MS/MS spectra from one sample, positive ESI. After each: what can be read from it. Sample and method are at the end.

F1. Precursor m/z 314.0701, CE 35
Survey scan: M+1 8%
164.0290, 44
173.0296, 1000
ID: No confident match or formula. RT 8.2 min.

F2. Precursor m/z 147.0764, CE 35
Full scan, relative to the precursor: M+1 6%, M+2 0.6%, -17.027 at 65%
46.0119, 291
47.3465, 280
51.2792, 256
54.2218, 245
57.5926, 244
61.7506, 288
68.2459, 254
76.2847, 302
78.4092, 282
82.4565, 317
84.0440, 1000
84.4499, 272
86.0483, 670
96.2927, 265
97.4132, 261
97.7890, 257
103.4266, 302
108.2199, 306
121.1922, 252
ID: Ion C5H11N2O3+, likely [M+H]+ of C5H10N2O3; structure open. Much of the strong signal is not assigned to this ion. RT 8.5 min.

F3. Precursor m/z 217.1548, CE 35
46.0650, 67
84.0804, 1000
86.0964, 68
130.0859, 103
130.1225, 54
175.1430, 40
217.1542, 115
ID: [M+H]+ of C10H20N2O3; best candidate, uncertain: N2-acetyl,N6,N6-dimethyllysine, CC(=O)NC(CCCCN(C)C)C(=O)O. Class: Carboxylic acids and derivatives. The spectrum may be mixed. RT 8.1 min.
Possible structures for C10H20N2O3 [M+H]+ (probability): N2-acetyl,N6,N6-dimethyllysine, CC(=O)NC(CCCCN(C)C)C(=O)O, p=0.68; something else, p=0.32
Peak assignments: 217.1542 precursor; 175.1430 C8H19N2O2+ (loss of C2H2O); 130.1225 C7H16NO+ (loss of C3H5NO2); 130.0859 C6H12NO2+ (loss of C4H9NO); 86.0964 C5H12N+; 84.0804 C5H10N+; 46.0650 C2H8N+

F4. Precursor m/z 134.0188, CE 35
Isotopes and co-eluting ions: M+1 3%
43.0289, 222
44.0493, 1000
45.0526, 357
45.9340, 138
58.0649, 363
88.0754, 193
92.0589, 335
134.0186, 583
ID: No annotation. RT 8.0 min.

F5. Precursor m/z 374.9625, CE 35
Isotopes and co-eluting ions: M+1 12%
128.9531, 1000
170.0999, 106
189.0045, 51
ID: Likely inorganic or metal-containing ion. RT 7.6 min.

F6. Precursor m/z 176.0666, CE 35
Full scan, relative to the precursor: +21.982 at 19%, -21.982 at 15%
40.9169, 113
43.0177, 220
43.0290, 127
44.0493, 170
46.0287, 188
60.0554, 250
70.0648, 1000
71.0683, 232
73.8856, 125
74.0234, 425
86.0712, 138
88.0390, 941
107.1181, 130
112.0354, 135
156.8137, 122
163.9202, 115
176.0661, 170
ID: [M+H]+ of C5H9N3O4; best candidate, uncertain: Guanidinosuccinate, N=C(N)NC(CC(=O)O)C(=O)O. RT 9.0 min.
Possible structures for C5H9N3O4 [M+H]+ (probability): Guanidinosuccinate, N=C(N)NC(CC(=O)O)C(=O)O, p=0.55; something else, p=0.45
Peak assignments: 176.0661 precursor; 88.0390 C3H6NO2+ (loss of C2H4N2O2); 86.0712 C3H8N3+ (loss of C2H2O4); 74.0234 C2H4NO2+; 70.0648 C4H8N+; 46.0287 CH4NO+; 44.0493 C2H6N+; 43.0177 C2H3O+

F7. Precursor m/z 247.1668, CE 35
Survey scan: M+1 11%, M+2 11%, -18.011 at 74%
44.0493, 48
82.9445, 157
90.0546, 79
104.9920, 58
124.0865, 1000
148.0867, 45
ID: Best ion formula, uncertain: C12H19N6+. RT 7.9 min.
Peak assignments: 148.0867 C8H10N3+ (loss of C4H9N3); 124.0865 C6H10N3+; 44.0493 C2H6N+

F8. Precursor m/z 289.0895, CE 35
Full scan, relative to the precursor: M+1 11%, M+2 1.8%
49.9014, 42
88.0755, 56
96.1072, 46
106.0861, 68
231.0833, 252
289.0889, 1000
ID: Small ions: 106.0861 C4H12NO2+, 88.0755 C4H10NO+. RT 8.4 min.

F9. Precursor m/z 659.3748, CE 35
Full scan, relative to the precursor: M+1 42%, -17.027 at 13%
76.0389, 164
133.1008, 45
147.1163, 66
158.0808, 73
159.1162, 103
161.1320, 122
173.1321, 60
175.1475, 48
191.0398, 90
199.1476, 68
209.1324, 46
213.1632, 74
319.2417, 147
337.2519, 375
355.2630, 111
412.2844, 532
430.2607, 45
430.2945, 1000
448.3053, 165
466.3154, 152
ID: Tentatively CC(CCC(=O)NCC(=O)O)C1CCC2C3C(O)CC4CC(OC5OC(C(=O)O)C(O)C(O)C5O)CCC4(C)C3CC(O)C12C or a related isomer (C32H51NO12, [M+NH4]+). RT 8.6 min.
Possible structures for C32H51NO12 [M+NH4]+ (probability): CC(CCC(=O)NCC(=O)O)C1CCC2C3CCC4CC(OC5OC(C(=O)O)C(O)C(O)C5O)CC(O)C4(C)C3CC(O)C12C, p=0.05; CC(CCC(=O)NCC(=O)O)C1CCC2C3C(O)CC4CC(OC5OC(C(=O)O)C(O)C(O)C5O)CCC4(C)C3CC(O)C12C, p=0.04; CC(CCC(=O)NCC(=O)O)C1CCC2C3C(OC4OC(C(=O)O)C(O)C(O)C4O)C(O)C4CC(O)CCC4(C)C3CCC12C (in silico), p=0.03; something else, p=0.88
Peak assignments: 466.3154 C26H44NO6+; 448.3053 C26H42NO5+; 430.2945 C26H40NO4+; 355.2630 C24H35O2+; 337.2519 C24H33O+; 319.2417 C24H31+; 213.1632 C16H21+; 209.1324 C16H17+; 199.1476 C15H19+; 175.1475 C13H19+; 173.1321 C13H17+; 161.1320 C12H17+; 159.1162 C12H15+; 158.0808 C7H12NO3+; 147.1163 C11H15+; 133.1008 C10H13+; 76.0389 C2H6NO2+

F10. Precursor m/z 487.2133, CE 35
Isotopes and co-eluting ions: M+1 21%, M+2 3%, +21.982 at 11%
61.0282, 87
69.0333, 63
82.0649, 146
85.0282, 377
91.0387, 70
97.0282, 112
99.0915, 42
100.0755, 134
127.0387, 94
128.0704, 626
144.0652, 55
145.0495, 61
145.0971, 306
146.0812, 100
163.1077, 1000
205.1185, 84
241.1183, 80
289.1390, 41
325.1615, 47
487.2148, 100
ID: Likely Glucosylgalactosyl hydroxylysine, NCC(CCC(N)C(=O)O)OC1OC(CO)C(O)C(O)C1OC1OC(CO)C(O)C(O)C1O or a close isomer (C18H34N2O13, [M+H]+). RT 9.7 min.
Possible structures for C18H34N2O13 [M+H]+ (probability): Glucosylgalactosyl hydroxylysine, NCC(CCC(N)C(=O)O)OC1OC(CO)C(O)C(O)C1OC1OC(CO)C(O)C(O)C1O, p=0.36; something else, p=0.64
Peak assignments: 487.2148 precursor; 289.1390 C12H21N2O6+; 241.1183 C11H17N2O4+; 205.1185 C8H17N2O4+; 163.1077 C6H15N2O3+; 146.0812 C6H12NO3+; 145.0971 C6H13N2O2+; 145.0495 C6H9O4+; 144.0652 C6H10NO3+; 128.0704 C6H10NO2+; 127.0387 C6H7O3+; 100.0755 C5H10NO+; 99.0915 C5H11N2+; 97.0282 C5H5O2+; 91.0387 C3H7O3+; 85.0282 C4H5O2+; 82.0649 C5H8N+; 69.0333 C4H5O+; 61.0282 C2H5O2+

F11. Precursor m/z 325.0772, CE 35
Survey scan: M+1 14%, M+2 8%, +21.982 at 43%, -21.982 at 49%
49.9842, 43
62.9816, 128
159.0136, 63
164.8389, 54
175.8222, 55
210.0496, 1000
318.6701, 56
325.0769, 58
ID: Formula candidates: C15H18ClN2O2S+ 0.09. RT 8.4 min.

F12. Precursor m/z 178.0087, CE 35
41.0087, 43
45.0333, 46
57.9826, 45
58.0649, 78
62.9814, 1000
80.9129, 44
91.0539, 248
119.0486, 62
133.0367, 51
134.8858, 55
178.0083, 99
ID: No annotation. The spectrum may be mixed. RT 9.1 min.

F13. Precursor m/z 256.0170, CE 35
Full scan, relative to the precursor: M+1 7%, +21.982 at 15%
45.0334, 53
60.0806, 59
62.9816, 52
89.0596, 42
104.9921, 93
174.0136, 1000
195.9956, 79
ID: Small ions: 45.0334 C2H5O+. RT 7.5 min.

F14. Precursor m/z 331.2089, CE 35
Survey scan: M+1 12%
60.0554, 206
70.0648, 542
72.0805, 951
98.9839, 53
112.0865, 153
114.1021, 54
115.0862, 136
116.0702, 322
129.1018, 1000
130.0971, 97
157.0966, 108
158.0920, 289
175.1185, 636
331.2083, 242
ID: Tentatively glycylvalylarginine, CC(C)C(NC(=O)CN)C(=O)NC(CCCN=C(N)N)C(=O)O or a related isomer (C13H26N6O4, [M+H]+). RT 9.0 min.
Possible structures for C13H26N6O4 [M+H]+ (probability): glycylvalylarginine, CC(C)C(NC(=O)CN)C(=O)NC(CCCN=C(N)N)C(=O)O, p=0.52; something else, p=0.48
Peak assignments: 331.2083 precursor; 175.1185 C6H15N4O2+; 158.0920 C6H12N3O2+; 157.0966 C7H13N2O2+; 130.0971 C5H12N3O+; 129.1018 C6H13N2O+; 116.0702 C5H10NO2+; 115.0862 C5H11N2O+; 114.1021 C5H12N3+; 112.0865 C5H10N3+; 72.0805 C4H10N+; 70.0648 C4H8N+

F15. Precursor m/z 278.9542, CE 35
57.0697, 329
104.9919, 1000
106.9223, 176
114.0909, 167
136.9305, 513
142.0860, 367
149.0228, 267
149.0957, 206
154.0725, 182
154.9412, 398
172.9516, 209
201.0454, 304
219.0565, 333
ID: Small ions: 57.0697 C4H9+. The spectrum may be mixed. RT 10.6 min.

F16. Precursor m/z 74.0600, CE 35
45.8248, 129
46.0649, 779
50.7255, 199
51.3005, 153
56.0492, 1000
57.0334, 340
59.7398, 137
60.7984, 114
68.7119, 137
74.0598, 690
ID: Ion C3H8NO+, likely [M+H]+ of C3H7NO; structure open. The spectrum may be mixed. RT 10.4 min.
Possible structures for C3H7NO [M+H]+ (probability): Aminoacetone, CC(=O)CN, p=0.22; Propanamide, CCC(N)=O, p=0.09; 2-aminoprop-2-en-1-ol, C=C(N)CO, p=0.03; something else, p=0.66
Peak assignments: 74.0598 precursor; 57.0334 C3H5O+ (loss of NH3); 56.0492 C3H6N+ (loss of H2O); 46.0649 C2H8N+ (loss of CO)

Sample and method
Organism: Homo sapiens
Instrument: Thermo Orbitrap Fusion Lumos Tribrid
Study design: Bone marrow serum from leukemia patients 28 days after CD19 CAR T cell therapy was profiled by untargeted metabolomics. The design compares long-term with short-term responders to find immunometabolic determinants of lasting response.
Treatment: CD19 CAR T cell therapy
Material: bone marrow serum
Method: HILIC positive
Clinical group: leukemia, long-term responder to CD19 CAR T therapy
Time: day 28 after CAR T infusion
Project: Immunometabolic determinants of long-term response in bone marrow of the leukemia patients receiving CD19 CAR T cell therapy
